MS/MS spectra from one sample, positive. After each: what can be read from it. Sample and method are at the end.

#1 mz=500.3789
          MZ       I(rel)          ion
    483.3524           55
    291.2165           37
    251.1853           32
    233.1747          146  C12H25O4+
    175.1330          454   C9H19O3+
    117.0913          999   C6H13O2+
    115.0757          172   C6H11O2+
    101.0964           37
     99.0809           53    C6H11O+
     97.0653           34
ID: [M+NH4]+ of C24H50O9, probably PPG (8), CC(O)COC(C)COC(C)COC(C)COC(C)COC(C)COC(C)COC(C)CO. Class: Organooxygen compounds. (p = 0.77). Eluted at 462 s.
Ranked candidates for C24H50O9 [M+NH4]+: PPG (8), CC(O)COC(C)COC(C)COC(C)COC(C)COC(C)COC(C)COC(C)CO 0.77; OCCCOCCCOCCCOCCCOCCCOCCCOCCCOCCCO 0.05; CC(O)COC(C)COC(C)COC(C)COCC(C)OCC(C)OCC(C)OCC(C)O 0.04; something else 0.14

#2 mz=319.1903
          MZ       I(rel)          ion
    319.1900          999 C19H27O4+ (precursor)
    301.1797          590
    301.1433          657
    283.1692          357
    273.1848          391
    273.1485          442 C17H21O3+ loss of C2H6O
    171.1169          439    C13H15+
    159.1170          404    C12H15+
    157.1013          431    C12H13+
    145.1013          344    C11H13+
ID: Composition C19H27O4+; not identified further. (p = 1.00). Eluted at 455 s.

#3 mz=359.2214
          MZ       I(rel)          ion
    359.2212          999 C22H31O4+ (precursor)
    341.1743          205
    299.2011          164 C20H27O2+ loss of C2H4O2
    239.1434          401   C17H19O+
    221.1331          187
    215.1428          238   C15H19O+
    197.1327          669    C15H17+
    187.1120          191   C13H15O+
    115.0870          724
    111.0808          166    C7H11O+
ID: Composition C22H31O4+; not identified further. (p = 1.00). Eluted at 500 s.

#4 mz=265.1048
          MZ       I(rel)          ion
    265.1050          999 C12H18NaO5+ (precursor)
    247.1690          135
    247.1323          150
    219.1380          117
    205.1588          161
    205.1228          110
    173.1324           97
    131.0858           95    C10H11+
    109.0652          117     C7H9O+
    107.0860           92     C8H11+
ID: Tentative composition C12H18NaO5+. (p = 0.55). Eluted at 484 s.

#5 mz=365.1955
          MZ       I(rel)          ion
    365.1965          999 C20H29O6+ (precursor)
    347.1853          297
    329.1750          224 C20H25O4+ loss of 2 H2O
    301.1789          209
    145.1012          176    C11H13+
    121.1015          199     C9H13+
    119.0856          180     C9H11+
    107.0860          195     C8H11+
     95.0862          188     C7H11+
     83.0861          199     C6H11+
ID: Composition C20H29O6+; not identified further. (p = 1.00). Eluted at 483 s.

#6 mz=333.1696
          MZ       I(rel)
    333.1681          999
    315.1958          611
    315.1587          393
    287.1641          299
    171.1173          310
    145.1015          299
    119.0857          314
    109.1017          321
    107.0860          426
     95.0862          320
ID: Losses from the precursor: CH2O2 to 287.1641, C6H10O5 to 171.1173. Small ions: 171.1173 C13H15+, 145.1015 C11H13+, 119.0857 C9H11+, 109.1017 C8H13+, 107.0860 C8H11+, 95.0862 C7H11+. No confident formula. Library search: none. Eluted at 488 s.

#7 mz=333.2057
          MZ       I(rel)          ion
    333.2064          999 C20H29O4+ (precursor)
    315.1959          582 C20H27O3+ loss of H2O
    315.1590          460
    297.1851          312 C20H25O2+ loss of 2 H2O
    287.1646          330 C18H23O3+ loss of C2H6O
    159.1167          287    C12H15+
    145.1012          291    C11H13+
    119.0857          305     C9H11+
    107.0858          364     C8H11+
     95.0859          351     C7H11+
ID: Ion C20H29O4+, likely [M+H]+ of C20H28O4; structure open. (p = 0.88). Eluted at 475 s.

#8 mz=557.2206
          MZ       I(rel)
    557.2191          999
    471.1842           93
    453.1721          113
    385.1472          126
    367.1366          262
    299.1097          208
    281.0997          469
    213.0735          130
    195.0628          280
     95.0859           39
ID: Small ions: 95.0859 C7H11+. No confident formula. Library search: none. Eluted at 473 s.

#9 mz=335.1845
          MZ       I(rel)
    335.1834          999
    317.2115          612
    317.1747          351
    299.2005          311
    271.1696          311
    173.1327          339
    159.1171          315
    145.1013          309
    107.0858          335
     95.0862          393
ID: Losses from the precursor: H2O to 317.1747, CH2O2 + H2O to 271.1696, C6H10O5 to 173.1327. Small ions: 173.1327 C13H17+, 159.1171 C12H15+, 145.1013 C11H13+, 107.0858 C8H11+, 95.0862 C7H11+. No confident formula. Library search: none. Eluted at 471 s.

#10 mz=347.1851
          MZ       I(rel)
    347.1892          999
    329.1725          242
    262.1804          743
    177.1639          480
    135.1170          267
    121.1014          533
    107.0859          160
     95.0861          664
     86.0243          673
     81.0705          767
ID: Small ions: 135.1170 C10H15+, 121.1014 C9H13+, 107.0859 C8H11+, 95.0861 C7H11+, 86.0243 C3H4NO2+, 81.0705 C6H9+. No confident formula. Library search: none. Eluted at 511 s.

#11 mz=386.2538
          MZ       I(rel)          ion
    313.1645          131
    263.1642          202
    219.1377           28
    207.1017          999  C12H15O3+
    177.1275          540   C12H17O+
    163.0753          113  C10H11O2+
    133.0861           34
    121.0650          351     C8H9O+
     89.0602           28
     87.0446          390    C4H7O2+
ID: [M+NH4]+ of C20H32O6, probably Cc1cc(CCC(=O)OCCOCCOCCO)cc(C(C)(C)C)c1O. Class: Benzene and substituted derivatives. (p = 0.80). Eluted at 522 s.
Ranked candidates for C20H32O6 [M+NH4]+: Cc1cc(CCC(=O)OCCOCCOCCO)cc(C(C)(C)C)c1O 0.80; something else 0.20

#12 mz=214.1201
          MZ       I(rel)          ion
    214.1203          999 C12H17NNaO+ (precursor)
    165.1273           24 C11H17O+ loss of CNNa
    161.1327           32 C12H17+ loss of NNaO
    147.1168           42 C11H15+ loss of CH2NNaO
    121.1014           27 C9H13+ loss of C3H4NNaO
    119.0859           44 C9H11+ loss of C3H6NNaO
    109.1016           25     C8H13+
     95.0861          101     C7H11+
     91.0549           24      C7H7+
     81.0705           91      C6H9+
ID: Tentative composition C12H17NNaO+. (p = 0.59). Eluted at 459 s.

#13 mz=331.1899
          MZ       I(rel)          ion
    331.1902          999 C20H27O4+ (precursor)
    313.1805          358 C20H25O3+ loss of H2O
    295.2247          582
    277.2136          379
    121.1014          330     C9H13+
    113.0964          246    C7H13O+
    107.0860          295     C8H11+
     95.0860          329     C7H11+
     93.0705          277      C7H9+
     81.0705          322      C6H9+
ID: Composition C20H27O4+; not identified further. (p = 1.00). Eluted at 479 s.

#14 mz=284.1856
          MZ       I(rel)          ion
    267.1596          641 C15H23O4+ loss of NH3
    266.1845          281
    249.1485          819 C15H21O3+ loss of H2O + NH3
    231.1381          404 C15H19O2+ loss of 2 H2O + NH3
    221.1536          329 C14H21O2+ loss of CH5NO2
    207.1382          215 C13H19O2+ loss of C2H7NO2
    203.1434          225 C14H19O+ loss of CH7NO3
    163.0753          999
    105.0342          299     C7H5O+
     99.0446          331    C5H7O2+
ID: Ion C15H26NO4+, likely [M+NH4]+ of C15H22O4; structure open. (p = 0.96). Eluted at 449 s.

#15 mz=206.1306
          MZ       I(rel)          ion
    206.1300          675 C10H21ClNO+ (precursor)
    170.1539          125 C10H20NO+ loss of HCl
    153.1274          219
    135.1169          348
    133.0650          999
    119.0495          153
    111.1172          128 C8H15+ loss of C2H6ClNO
    107.0860          149 C8H11+ loss of C2H10ClNO
    100.0762          464   C5H10NO+
     97.0653          153     C6H9O+
ID: [M+H]+ of C10H20ClNO; a weak lead is 10-chlorodecanamide, NC(=O)CCCCCCCCCCl or something close to it. (p = 0.50). Eluted at 504 s.
Ranked candidates for C10H20ClNO [M+H]+: 10-chlorodecanamide, NC(=O)CCCCCCCCCCl 0.33; something else 0.67

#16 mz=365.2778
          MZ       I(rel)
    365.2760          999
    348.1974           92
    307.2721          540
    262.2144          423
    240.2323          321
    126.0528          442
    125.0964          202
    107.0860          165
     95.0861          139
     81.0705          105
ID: Small ions: 125.0964 C8H13O+, 107.0860 C8H11+, 95.0861 C7H11+, 81.0705 C6H9+. No confident formula. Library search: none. Eluted at 505 s.

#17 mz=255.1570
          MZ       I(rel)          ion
    255.1577          743 C12H24NaO4+ (precursor)
    195.1380          999 C12H19O2+ loss of H5NaO2
    163.0753          132
    149.1326          154    C11H17+
    139.0755          174   C8H11O2+
    135.0806          205    C9H11O+
    109.1016          236     C8H13+
    107.0859          195     C8H11+
     95.0860          145     C7H11+
     93.0704          170      C7H9+
ID: Ion C12H24NaO4+, likely [M+Na]+ of C12H24O4; structure open. (p = 0.75). Eluted at 505 s.

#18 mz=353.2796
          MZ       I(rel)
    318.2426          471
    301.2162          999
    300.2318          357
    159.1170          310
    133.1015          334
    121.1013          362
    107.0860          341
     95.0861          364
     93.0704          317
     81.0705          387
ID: Losses from the precursor: H2O + NH3 to 318.2426. Small ions: 133.1015 C10H13+, 121.1013 C9H13+, 107.0860 C8H11+, 95.0861 C7H11+, 93.0704 C7H9+, 81.0705 C6H9+. No confident formula. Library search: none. Eluted at 479 s.

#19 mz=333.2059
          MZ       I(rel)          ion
    333.2065          999 C20H29O4+ (precursor)
    315.1960          720 C20H27O3+ loss of H2O
    315.1591          380
    297.1853          349 C20H25O2+ loss of 2 H2O
    287.1644          371 C18H23O3+ loss of C2H6O
    133.1012          383    C10H13+
    119.0858          359     C9H11+
    107.0859          445     C8H11+
     95.0861          339     C7H11+
     81.0705          351      C6H9+
ID: Ion C20H29O4+, likely [M+H]+ of C20H28O4; structure open. (p = 0.78). Eluted at 495 s.

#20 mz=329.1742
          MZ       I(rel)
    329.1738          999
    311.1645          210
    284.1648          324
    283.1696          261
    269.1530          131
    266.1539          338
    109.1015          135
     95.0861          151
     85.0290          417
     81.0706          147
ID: Losses from the precursor: H2O to 311.1645, CH2O2 to 283.1696, C2H4O2 to 269.1530. Small ions: 109.1015 C8H13+, 95.0861 C7H11+, 85.0290 C4H5O2+, 81.0706 C6H9+. No confident formula. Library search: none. Eluted at 478 s.

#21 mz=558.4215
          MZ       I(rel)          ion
    541.3975           26
    291.2171           39
    233.1748          163  C12H25O4+
    175.1331          460   C9H19O3+
    157.1229           25
    117.0913          999   C6H13O2+
    115.0757          172   C6H11O2+
    101.0966           41    C6H13O+
     99.0810           52    C6H11O+
     97.0655           29
ID: Tentatively PPG (9), CC(O)COC(C)COC(C)COC(C)COC(C)COC(C)COC(C)COC(C)COC(C)CO (C27H56O10, [M+NH4]+). Class: Organooxygen compounds. (p = 0.67). Eluted at 501 s.
Ranked candidates for C27H56O10 [M+NH4]+: PPG (9), CC(O)COC(C)COC(C)COC(C)COC(C)COC(C)COC(C)COC(C)COC(C)CO 0.67; something else 0.33

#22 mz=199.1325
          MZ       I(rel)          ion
    199.1330          999 C11H19O3+ (precursor)
    171.1169          100
    157.1012          163
    143.0856          118
    121.1015          124 C9H13+ loss of C2H6O3
    109.1016          391 C8H13+ loss of C3H6O3
    107.0858           92 C8H11+ loss of C3H8O3
     95.0861          104     C7H11+
     93.0705          107      C7H9+
     81.0706          115      C6H9+
ID: Ion C11H19O3+, likely [M+H]+ of C11H18O3; structure open. (p = 0.88). Eluted at 470 s.

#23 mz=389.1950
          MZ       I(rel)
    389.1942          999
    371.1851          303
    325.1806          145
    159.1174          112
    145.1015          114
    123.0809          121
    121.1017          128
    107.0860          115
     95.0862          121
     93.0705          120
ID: Losses from the precursor: H2O to 371.1851, CH2O2 + H2O to 325.1806. Small ions: 159.1174 C12H15+, 145.1015 C11H13+, 123.0809 C8H11O+, 121.1017 C9H13+, 107.0860 C8H11+, 95.0862 C7H11+, 93.0705 C7H9+. No confident formula. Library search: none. Eluted at 468 s.

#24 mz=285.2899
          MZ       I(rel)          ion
    285.2901          471 C17H37N2O+ (precursor)
    240.2322          999 C15H30NO+ loss of C2H7N
    225.1276           20
    183.1745           20
    109.1015           34
    107.0857           21
     95.0860           40     C7H11+
     93.0704           22
     86.0970           19
     81.0705           24
ID: [M+H]+ of C17H36N2O; probably N-[3-(Dimethylamino)propyl]dodecanamide, CCCCCCCCCCCC(=O)NCCCN(C)C or a near isomer. (p = 0.75). Eluted at 519 s.
Ranked candidates for C17H36N2O [M+H]+: N-[3-(Dimethylamino)propyl]dodecanamide, CCCCCCCCCCCC(=O)NCCCN(C)C 0.75; something else 0.25

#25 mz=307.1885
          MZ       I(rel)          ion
    307.1877          999 C16H28NaO4+ (precursor)
    289.1782          141 C16H26NaO3+ loss of H2O
    289.1431           68
    271.1678           60
    261.1487           57
    243.1385           64
    229.1228           51
    121.1014           59     C9H13+
    107.0859           61     C8H11+
     85.0654           67     C5H9O+
ID: Tentative composition C16H28NaO4+. Another ion of the same compound would help confirm this. (p = 0.76). Eluted at 450 s.

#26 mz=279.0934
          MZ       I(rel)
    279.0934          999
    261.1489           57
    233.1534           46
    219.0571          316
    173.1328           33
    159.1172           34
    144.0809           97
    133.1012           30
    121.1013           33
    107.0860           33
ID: Tentative composition C18H16OP+. Eluted at 497 s.

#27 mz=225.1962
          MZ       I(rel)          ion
    225.1962          999 C13H25N2O+ (precursor)
    207.1376           29
    207.0805           22
    149.0963           20
    149.0598           40
    147.0443           26
    143.1180           91 C7H15N2O+ loss of C6H10
    109.1016           29     C8H13+
    100.1126          432    C6H14N+
     83.0862           71     C6H11+
ID: [M+H]+ of C13H24N2O, probably Dicyclohexylurea, O=C(NC1CCCCC1)NC1CCCCC1. Class: Organic carbonic acids and derivatives. (p = 0.89). Eluted at 500 s.
Ranked candidates for C13H24N2O [M+H]+: Dicyclohexylurea, O=C(NC1CCCCC1)NC1CCCCC1 0.89; something else 0.11

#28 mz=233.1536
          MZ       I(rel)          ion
    233.1530          999 C15H21O2+ (precursor)
    215.1429          345 C15H19O+ loss of H2O
    215.1068          334
    192.1384          457
    187.1479          332 C14H19+ loss of CH2O2
    173.1325          360 C13H17+ loss of C2H4O2
    173.0962          396 C12H13O+ loss of C3H8O
    159.1168          293 C12H15+ loss of C3H6O2
    145.1012          399 C11H13+ loss of C4H8O2
    119.0495          343     C8H7O+
ID: Composition C15H21O2+; not identified further. (p = 1.00). Eluted at 484 s.

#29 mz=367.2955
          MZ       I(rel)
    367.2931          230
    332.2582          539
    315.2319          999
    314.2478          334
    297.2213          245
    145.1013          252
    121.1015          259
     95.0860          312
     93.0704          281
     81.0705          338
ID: Small ions: 145.1013 C11H13+, 121.1015 C9H13+, 95.0860 C7H11+, 93.0704 C7H9+, 81.0705 C6H9+. No confident formula. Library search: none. Eluted at 511 s.

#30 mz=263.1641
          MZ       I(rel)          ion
    263.1643          999 C16H23O3+ (precursor)
    245.1541          405 C16H21O2+ loss of H2O
    245.1176          410
    217.1584          178
    217.1222          184 C14H17O2+ loss of C2H6O
    203.1433          175 C14H19O+ loss of C2H4O2
    203.1068          283 C13H15O2+ loss of C3H8O
    161.0962          195   C11H13O+
    133.1015          178    C10H13+
    119.0858          197     C9H11+
ID: Composition C16H23O3+; not identified further. (p = 1.00). Eluted at 456 s.

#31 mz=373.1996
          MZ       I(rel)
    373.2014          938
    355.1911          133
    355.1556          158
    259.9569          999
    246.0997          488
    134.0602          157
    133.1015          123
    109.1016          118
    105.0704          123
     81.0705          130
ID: Tentative composition C20H30NaO5+. This scan alone may not settle the call. Eluted at 465 s.

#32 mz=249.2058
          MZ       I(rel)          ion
    231.1379          618
    203.1433          441
    173.1538          410 C10H21O2+ loss of C3H8O2
    122.1092          999
    121.1015          394     C9H13+
    119.0858          386     C9H11+
    117.0914          799   C6H13O2+
    115.1121          513    C7H15O+
    107.0860          872     C8H11+
     93.0704          544      C7H9+
ID: Ion C13H29O4+, likely [M+H]+ of C13H28O4; structure open. (p = 0.73). Eluted at 477 s.

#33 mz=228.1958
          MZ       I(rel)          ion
    228.1958          999 C13H26NO2+ (precursor)
    196.1696          279 C12H22NO+ loss of CH4O
    161.1327          213 C12H17+ loss of CH9NO2
    133.1014          197 C10H13+ loss of C3H13NO2
    128.0709          177  C6H10NO2+
    119.0858          161     C9H11+
    109.1015          208     C8H13+
     95.0860          590     C7H11+
     83.0861          153     C6H11+
     81.0705          396      C6H9+
ID: Ion C13H26NO2+, likely [M+H]+ of C13H25NO2; structure open. (p = 0.89). Eluted at 504 s.

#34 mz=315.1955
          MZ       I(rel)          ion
    315.1960          999 C20H27O3+ (precursor)
    297.1853          402 C20H25O2+ loss of H2O
    297.1494          231
    269.1543          232 C18H21O2+ loss of C2H6O
    255.1382          255 C17H19O2+ loss of C3H8O
    158.1541          923
    145.1012          241    C11H13+
    132.0445          603
    119.0859          239     C9H11+
    107.0859          286     C8H11+
ID: Composition C20H27O3+; not identified further. (p = 1.00). Eluted at 492 s.

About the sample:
Source given for the study: environmental samples
Instrument: Q Exactive
Preparation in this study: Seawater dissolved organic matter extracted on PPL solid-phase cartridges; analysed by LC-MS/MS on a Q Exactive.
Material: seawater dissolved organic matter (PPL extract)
Setting: coastal survey (MBHUI)
Extract: PPL solid phase extraction
Title: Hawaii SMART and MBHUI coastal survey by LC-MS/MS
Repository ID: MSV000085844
